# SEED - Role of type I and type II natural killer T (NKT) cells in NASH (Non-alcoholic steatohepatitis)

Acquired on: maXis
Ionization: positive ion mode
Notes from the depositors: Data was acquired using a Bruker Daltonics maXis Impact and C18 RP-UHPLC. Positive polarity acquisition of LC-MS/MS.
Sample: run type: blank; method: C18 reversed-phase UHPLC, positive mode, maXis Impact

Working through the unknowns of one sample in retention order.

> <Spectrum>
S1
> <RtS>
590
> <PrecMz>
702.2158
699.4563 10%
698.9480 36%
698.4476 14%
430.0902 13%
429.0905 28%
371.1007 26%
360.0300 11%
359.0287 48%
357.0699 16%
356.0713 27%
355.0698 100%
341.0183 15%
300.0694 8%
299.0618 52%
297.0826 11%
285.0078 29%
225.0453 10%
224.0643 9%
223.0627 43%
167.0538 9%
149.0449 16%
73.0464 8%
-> Likely siloxane background ion. Confidence 0.95.

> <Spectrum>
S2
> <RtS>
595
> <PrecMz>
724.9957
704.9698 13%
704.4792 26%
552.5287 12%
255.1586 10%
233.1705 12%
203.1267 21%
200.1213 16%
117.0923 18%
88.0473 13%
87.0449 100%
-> No annotation.

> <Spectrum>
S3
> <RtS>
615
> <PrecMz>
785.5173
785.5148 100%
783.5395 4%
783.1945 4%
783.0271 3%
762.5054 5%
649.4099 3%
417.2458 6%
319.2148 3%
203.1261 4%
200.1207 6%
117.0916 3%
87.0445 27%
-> Unknown.

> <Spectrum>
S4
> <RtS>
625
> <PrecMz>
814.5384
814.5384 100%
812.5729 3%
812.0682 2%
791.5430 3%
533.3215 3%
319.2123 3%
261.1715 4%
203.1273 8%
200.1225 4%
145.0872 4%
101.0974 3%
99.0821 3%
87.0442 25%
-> No annotation.

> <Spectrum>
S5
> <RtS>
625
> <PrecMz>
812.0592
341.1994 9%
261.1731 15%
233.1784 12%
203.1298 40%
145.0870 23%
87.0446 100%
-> No confident match or formula.

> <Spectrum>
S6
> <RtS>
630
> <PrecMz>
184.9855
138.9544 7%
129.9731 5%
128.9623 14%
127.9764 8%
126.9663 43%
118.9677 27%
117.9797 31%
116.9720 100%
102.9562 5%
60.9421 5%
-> Likely inorganic or metal-containing ion. Confidence 0.80.

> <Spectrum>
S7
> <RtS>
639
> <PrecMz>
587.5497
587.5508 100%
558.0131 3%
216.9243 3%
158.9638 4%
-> Likely inorganic or metal-containing ion. Confidence 0.80.

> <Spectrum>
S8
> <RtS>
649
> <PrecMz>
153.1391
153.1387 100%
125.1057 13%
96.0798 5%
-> Tentative composition C9H17N2+. This scan alone may not settle the call.

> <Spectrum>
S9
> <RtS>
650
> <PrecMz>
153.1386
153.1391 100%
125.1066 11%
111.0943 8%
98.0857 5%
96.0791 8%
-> Tentative composition C9H17N2+. This scan alone may not settle the call.

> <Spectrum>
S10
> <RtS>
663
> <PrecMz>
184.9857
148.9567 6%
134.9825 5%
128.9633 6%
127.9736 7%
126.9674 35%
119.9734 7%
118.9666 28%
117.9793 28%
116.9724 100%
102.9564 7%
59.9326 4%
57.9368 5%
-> Likely inorganic or metal-containing ion. Confidence 0.80.

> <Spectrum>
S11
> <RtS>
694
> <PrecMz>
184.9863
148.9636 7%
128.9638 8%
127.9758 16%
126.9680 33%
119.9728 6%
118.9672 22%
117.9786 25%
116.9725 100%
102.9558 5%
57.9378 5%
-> Likely inorganic or metal-containing ion. Confidence 0.80.

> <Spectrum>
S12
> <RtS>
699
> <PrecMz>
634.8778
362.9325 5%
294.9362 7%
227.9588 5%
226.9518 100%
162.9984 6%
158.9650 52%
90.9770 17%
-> Likely inorganic or metal-containing ion. Confidence 0.80.

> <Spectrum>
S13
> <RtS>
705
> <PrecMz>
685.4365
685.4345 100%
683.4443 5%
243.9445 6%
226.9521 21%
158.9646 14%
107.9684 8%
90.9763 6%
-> Tentative composition C42H63NaO4P+. This ion alone may not settle the call.

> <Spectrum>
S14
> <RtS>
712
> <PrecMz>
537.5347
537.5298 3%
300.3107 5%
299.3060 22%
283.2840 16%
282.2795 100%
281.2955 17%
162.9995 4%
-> [M+H]+ of C34H68N2O2; a weak lead is N-[2-(hexadecanoylamino)ethyl]hexadecanamide, CCCCCCCCCCCCCCCC(=O)NCCNC(=O)CCCCCCCCCCCCCCC or something close to it. Likely class: Fatty Acyls. Confidence 0.68.
Peaks:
m/z 281.2955 C18H37N2+
m/z 282.2795 C18H36NO+
m/z 299.3060 C18H39N2O+
m/z 537.5298 precursor
Structure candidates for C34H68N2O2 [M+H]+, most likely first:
N-[2-(hexadecanoylamino)ethyl]hexadecanamide, CCCCCCCCCCCCCCCC(=O)NCCNC(=O)CCCCCCCCCCCCCCC: 68%
not listed: 32%

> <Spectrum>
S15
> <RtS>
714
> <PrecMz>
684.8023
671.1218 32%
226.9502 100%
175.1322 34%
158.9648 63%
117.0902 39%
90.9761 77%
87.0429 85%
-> Likely inorganic or metal-containing ion. Confidence 0.80.

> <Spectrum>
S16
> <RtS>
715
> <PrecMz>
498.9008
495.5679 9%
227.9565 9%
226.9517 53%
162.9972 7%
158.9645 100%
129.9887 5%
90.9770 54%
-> Probably not a sample metabolite as such: salt cluster ion, C7H3O10F6Na6+. Confidence 0.96.

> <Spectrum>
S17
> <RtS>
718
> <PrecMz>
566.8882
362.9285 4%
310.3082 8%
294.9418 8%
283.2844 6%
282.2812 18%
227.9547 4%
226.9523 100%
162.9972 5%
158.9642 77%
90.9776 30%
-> Likely inorganic or metal-containing ion. Confidence 0.80.

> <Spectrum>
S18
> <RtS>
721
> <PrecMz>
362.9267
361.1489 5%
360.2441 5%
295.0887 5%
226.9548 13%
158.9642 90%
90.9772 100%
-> Likely inorganic or metal-containing ion. Confidence 0.80.

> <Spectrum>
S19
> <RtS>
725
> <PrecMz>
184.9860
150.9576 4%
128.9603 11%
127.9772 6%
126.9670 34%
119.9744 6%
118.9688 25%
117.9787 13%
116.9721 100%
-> Likely inorganic or metal-containing ion. Confidence 0.80.

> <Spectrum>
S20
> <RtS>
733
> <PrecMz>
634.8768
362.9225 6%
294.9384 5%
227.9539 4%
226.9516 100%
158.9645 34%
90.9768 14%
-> Likely inorganic or metal-containing ion. Confidence 0.80.

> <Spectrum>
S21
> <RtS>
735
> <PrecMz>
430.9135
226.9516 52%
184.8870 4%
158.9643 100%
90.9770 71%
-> Likely inorganic or metal-containing ion. Confidence 0.80.

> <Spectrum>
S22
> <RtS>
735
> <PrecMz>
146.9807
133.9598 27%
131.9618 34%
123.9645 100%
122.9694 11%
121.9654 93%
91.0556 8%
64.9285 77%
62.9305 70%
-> Likely inorganic or metal-containing ion. Confidence 0.80.

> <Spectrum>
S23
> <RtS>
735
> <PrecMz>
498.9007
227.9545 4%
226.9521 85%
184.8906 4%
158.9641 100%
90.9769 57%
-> Probably not a sample metabolite as such: salt cluster ion, C7H3O10F6Na6+. Confidence 0.96.
